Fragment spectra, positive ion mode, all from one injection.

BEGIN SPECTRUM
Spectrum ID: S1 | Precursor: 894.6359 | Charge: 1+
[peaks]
89.060|100.0 "C4H9O2+"
133.086|44.6 "C6H13O3+"
85.101|17.4 "C6H13+"
87.044|17.0 "C4H7O2+"
117.091|14.9 "C6H13O2+"
177.113|8.9 "C8H17O4+"
131.070|6.2 "C6H11O3+"
708.263|6.0
682.071|5.2
589.122|4.8
END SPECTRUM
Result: Tentatively CCCCCCCCCCCOCCOCCOCCOCCOCCOCCOCCOCCOCCOCCOCCOCCOCCOCCOCCOCCO or a related isomer (C43H88O17, [M+NH4]+). Class: Organooxygen compounds. It comes off at 6.1 min.
Ranked candidates for C43H88O17 [M+NH4]+: CCCCCCCCCCCOCCOCCOCCOCCOCCOCCOCCOCCOCCOCCOCCOCCOCCOCCOCCOCCO, p=69%; none of these, p=31%

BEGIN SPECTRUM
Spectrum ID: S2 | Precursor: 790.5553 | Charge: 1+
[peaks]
227.201|100.0 "C14H27O2+"
693.476|57.0 "C36H69O12+"
89.060|21.7 "C4H9O2+"
133.086|9.7 "C6H13O3+"
87.044|7.4 "C4H7O2+"
401.359|6.9
110.037|5.9
98.135|5.1
END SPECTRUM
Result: Tentatively CCCCCCCCCCCC(=O)OCCOCCOCCOCCOCCOCCOCCOCCOCCOCCOCCOCCOCCO or a related isomer (C38H76O15, [M+NH4]+). This scan alone may not settle the call. It comes off at 6.2 min.
Ranked candidates for C38H76O15 [M+NH4]+: CCCCCCCCCCCC(=O)OCCOCCOCCOCCOCCOCCOCCOCCOCCOCCOCCOCCOCCO, p=56%; none of these, p=44%

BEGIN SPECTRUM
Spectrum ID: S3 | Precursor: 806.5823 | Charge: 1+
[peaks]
89.060|100.0 "C4H9O2+"
133.086|38.8 "C6H13O3+"
85.101|20.6 "C6H13+"
87.044|13.8 "C4H7O2+"
177.112|11.6 "C8H17O4+"
117.091|9.1 "C6H13O2+"
806.583|4.6 "precursor"
97.101|3.8
243.232|3.5
131.070|3.1
END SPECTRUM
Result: Ion C39H84NO15+, likely [M+NH4]+ of C39H80O15; structure open. Class: Organooxygen compounds. It comes off at 6.1 min.
Ranked candidates for C39H80O15 [M+NH4]+: CCCCCCCCCCCOCCOCCOCCOCCOCCOCCOCCOCCOCCOCCOCCOCCOCCOCCO, p=30%; none of these, p=70%

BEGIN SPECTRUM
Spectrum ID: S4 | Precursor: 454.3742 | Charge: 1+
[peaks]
89.060|100.0 "C4H9O2+"
133.086|41.4 "C6H13O3+"
85.101|18.7 "C6H13+"
437.347|13.0 "C23H49O7+"
283.175|12.8 "C12H27O7+"
177.112|10.4 "C8H17O4+"
243.232|3.4
END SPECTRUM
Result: Tentatively CCCCCCCCCCCOCCOCCOCCOCCOCCOCCO or a related isomer (C23H48O7, [M+NH4]+). Class: Organooxygen compounds. It comes off at 6.2 min.
Ranked candidates for C23H48O7 [M+NH4]+: CCCCCCCCCCCOCCOCCOCCOCCOCCOCCO, p=66%; none of these, p=34%

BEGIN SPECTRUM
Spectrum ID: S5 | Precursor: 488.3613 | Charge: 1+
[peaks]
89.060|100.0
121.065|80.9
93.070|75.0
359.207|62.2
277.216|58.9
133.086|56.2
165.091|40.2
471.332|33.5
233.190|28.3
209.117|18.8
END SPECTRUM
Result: Small ions: 165.091 C10H13O2+, 133.086 C6H13O3+, 121.065 C8H9O+, 93.070 C7H9+, 89.060 C4H9O2+. Often a marker: 133.086 (polyethylene glycol unit), 89.060 (polyethylene glycol unit); isomers are possible. No confident formula. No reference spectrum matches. It comes off at 6.0 min.

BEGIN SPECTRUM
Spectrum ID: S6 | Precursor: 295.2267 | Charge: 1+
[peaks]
277.216|100.0 "C18H29O2+"
151.112|52.0 "C10H15O+"
93.070|44.3 "C7H9+"
95.049|37.8 "C6H7O+"
81.070|36.0 "C6H9+"
107.086|33.4 "C8H11+"
79.054|28.7 "C6H7+"
161.133|25.9 "C12H17+"
81.034|24.3 "C5H5O+"
133.101|23.7 "C10H13+"
END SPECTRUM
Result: Ion C18H31O3+, likely [M+H]+ of C18H30O3; structure open. Class: Fatty Acyls. It comes off at 6.2 min.

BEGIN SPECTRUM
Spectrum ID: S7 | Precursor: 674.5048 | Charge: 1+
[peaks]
89.060|100.0 "C4H9O2+"
133.086|37.9 "C6H13O3+"
85.101|19.5 "C6H13+"
177.112|9.9 "C8H17O4+"
87.044|9.3 "C4H7O2+"
117.091|6.7 "C6H13O2+"
657.479|3.8
674.504|3.4 "precursor"
99.117|3.3
243.232|3.2
END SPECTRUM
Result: Tentatively CCCCCCCCCCCOCCOCCOCCOCCOCCOCCOCCOCCOCCOCCOCCO or a related isomer (C33H68O12, [M+NH4]+). Class: Organooxygen compounds. It comes off at 6.2 min.
Ranked candidates for C33H68O12 [M+NH4]+: CCCCCCCCCCCOCCOCCOCCOCCOCCOCCOCCOCCOCCOCCOCCO, p=62%; none of these, p=38%

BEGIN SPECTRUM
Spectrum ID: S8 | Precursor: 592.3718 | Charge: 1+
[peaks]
89.060|100.0 "C4H9O2+"
133.086|48.3 "C6H13O3+"
495.391|40.0 "C26H55O8+"
512.416|18.2
85.101|14.6 "C6H13+"
177.112|14.6 "C8H17O4+"
327.200|11.4
257.248|11.1 "C16H33O2+"
97.101|6.0 "C7H13+"
301.275|5.7 "C18H37O3+"
END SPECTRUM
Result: Tentatively CCCCCCCCCCCCOCCOCCOCCOCCOCCOCCOCCOS(=O)(=O)O or a related isomer (C26H54O11S, [M+NH4]+). Class: Organic sulfuric acids and derivatives. It comes off at 6.2 min.
Ranked candidates for C26H54O11S [M+NH4]+: CCCCCCCCCCCCOCCOCCOCCOCCOCCOCCOCCOS(=O)(=O)O, p=57%; none of these, p=43%

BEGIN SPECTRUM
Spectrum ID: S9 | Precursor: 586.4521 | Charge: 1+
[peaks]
89.060|100.0 "C4H9O2+"
133.086|38.1 "C6H13O3+"
85.101|18.2 "C6H13+"
177.112|11.6 "C8H17O4+"
569.425|7.5 "C29H61O10+"
87.044|6.1 "C4H7O2+"
117.091|5.0 "C6H13O2+"
243.232|4.1 "C15H31O2+"
155.179|3.4
END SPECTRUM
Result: [M+NH4]+ of C29H60O10; probably CCCCCCCCCCCOCCOCCOCCOCCOCCOCCOCCOCCOCCO or a near isomer. It comes off at 6.2 min.
Ranked candidates for C29H60O10 [M+NH4]+: CCCCCCCCCCCOCCOCCOCCOCCOCCOCCOCCOCCOCCO, p=70%; none of these, p=30%

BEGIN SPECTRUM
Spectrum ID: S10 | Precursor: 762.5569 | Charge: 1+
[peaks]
89.060|100.0 "C4H9O2+"
133.086|43.3 "C6H13O3+"
85.101|19.7 "C6H13+"
87.044|13.4 "C4H7O2+"
177.112|12.6 "C8H17O4+"
117.091|7.7 "C6H13O2+"
762.557|5.1 "precursor"
243.232|4.5 "C15H31O2+"
745.530|3.5
287.259|3.3
END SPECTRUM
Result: Ion C37H80NO14+, likely [M+NH4]+ of C37H76O14; structure open. Class: Organooxygen compounds. It comes off at 6.1 min.
Ranked candidates for C37H76O14 [M+NH4]+: CCCCCCCCCCCOCCOCCOCCOCCOCCOCCOCCOCCOCCOCCOCCOCCOCCO, p=46%; none of these, p=54%

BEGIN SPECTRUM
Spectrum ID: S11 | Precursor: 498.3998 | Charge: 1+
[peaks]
89.060|100.0 "C4H9O2+"
133.086|45.6 "C6H13O3+"
85.101|19.6 "C6H13+"
481.374|15.3 "C25H53O8+"
177.112|13.6 "C8H17O4+"
327.201|8.7 "C14H31O8+"
243.232|5.6 "C15H31O2+"
117.091|4.0
287.258|3.9
87.044|3.2
END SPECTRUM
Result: Tentatively CCCCCCCCCCCOCCOCCOCCOCCOCCOCCOCCO or a related isomer (C25H52O8, [M+NH4]+). Class: Organooxygen compounds. It comes off at 6.2 min.
Ranked candidates for C25H52O8 [M+NH4]+: CCCCCCCCCCCOCCOCCOCCOCCOCCOCCOCCO, p=56%; none of these, p=44%

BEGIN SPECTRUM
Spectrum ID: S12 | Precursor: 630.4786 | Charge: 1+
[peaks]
89.060|100.0 "C4H9O2+"
133.086|50.6 "C6H13O3+"
85.101|18.7 "C6H13+"
177.112|16.5 "C8H17O4+"
613.452|9.1 "C31H65O11+"
87.044|8.6 "C4H7O2+"
117.091|7.0 "C6H13O2+"
243.232|6.9 "C15H31O2+"
630.479|5.6 "precursor"
287.258|5.1 "C17H35O3+"
END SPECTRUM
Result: Tentatively CCCCCCCCCCCOCCOCCOCCOCCOCCOCCOCCOCCOCCOCCO or a related isomer (C31H64O11, [M+NH4]+). Class: Organooxygen compounds. It comes off at 6.2 min.
Ranked candidates for C31H64O11 [M+NH4]+: CCCCCCCCCCCOCCOCCOCCOCCOCCOCCOCCOCCOCCOCCO, p=58%; none of these, p=42%

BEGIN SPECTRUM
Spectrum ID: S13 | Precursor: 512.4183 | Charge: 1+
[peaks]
89.060|100.0 "C4H9O2+"
133.086|46.2 "C6H13O3+"
103.039|18.7 "C4H7O3+"
85.101|18.5 "C6H13+"
495.391|14.8
177.112|12.2 "C8H17O4+"
87.044|10.6 "C4H7O2+"
327.201|7.3 "C14H31O8+"
97.101|5.1 "C7H13+"
257.211|4.4 "C15H29O3+"
END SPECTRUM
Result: Tentatively Dodecylheptaglycol, CCCCCCCCCCCCOCCOCCOCCOCCOCCOCCOCCO or a related isomer (C26H54O8, [M+NH4]+). Class: Organooxygen compounds. It comes off at 6.2 min.
Ranked candidates for C26H54O8 [M+NH4]+: Dodecylheptaglycol, CCCCCCCCCCCCOCCOCCOCCOCCOCCOCCOCCO, p=69%; none of these, p=31%

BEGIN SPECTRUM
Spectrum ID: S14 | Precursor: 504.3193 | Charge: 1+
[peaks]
89.060|100.0 "C4H9O2+"
407.337|71.9 "C22H47O6+"
133.086|56.4 "C6H13O3+"
239.149|22.5 "C10H23O6+"
85.101|14.7 "C6H13+"
177.112|13.2 "C8H17O4+"
257.247|5.5 "C16H33O2+"
87.044|3.9
151.096|3.6
363.309|3.5
END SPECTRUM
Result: [M+NH4]+ of C22H46O9S; probably C12-alkyl-5-ethoxy-sulfate, CCCCCCCCCCCCOCCOCCOCCOCCOCCOS(=O)(=O)O or a near isomer. Class: Organic sulfuric acids and derivatives. It comes off at 6.1 min.
Ranked candidates for C22H46O9S [M+NH4]+: C12-alkyl-5-ethoxy-sulfate, CCCCCCCCCCCCOCCOCCOCCOCCOCCOS(=O)(=O)O, p=74%; none of these, p=26%

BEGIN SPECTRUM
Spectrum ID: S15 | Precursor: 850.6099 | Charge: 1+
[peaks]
89.060|100.0 "C4H9O2+"
133.086|39.3 "C6H13O3+"
85.101|18.3 "C6H13+"
87.044|16.5 "C4H7O2+"
177.112|10.0 "C8H17O4+"
117.091|8.6 "C6H13O2+"
243.232|3.5
850.613|3.4 "precursor"
131.070|3.2
END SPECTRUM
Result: Tentatively CCCCCCCCCCCOCCOCCOCCOCCOCCOCCOCCOCCOCCOCCOCCOCCOCCOCCOCCO or a related isomer (C41H84O16, [M+NH4]+). Class: Organooxygen compounds. It comes off at 6.1 min.
Ranked candidates for C41H84O16 [M+NH4]+: CCCCCCCCCCCOCCOCCOCCOCCOCCOCCOCCOCCOCCOCCOCCOCCOCCOCCOCCO, p=40%; none of these, p=60%

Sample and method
Species named by the depositors: Homo sapiens
Acquired on: Q Exactive
Preparation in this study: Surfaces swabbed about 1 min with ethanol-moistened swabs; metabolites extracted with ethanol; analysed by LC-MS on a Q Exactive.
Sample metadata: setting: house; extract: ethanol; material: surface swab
Data set: Homechem LCMS data
Tags: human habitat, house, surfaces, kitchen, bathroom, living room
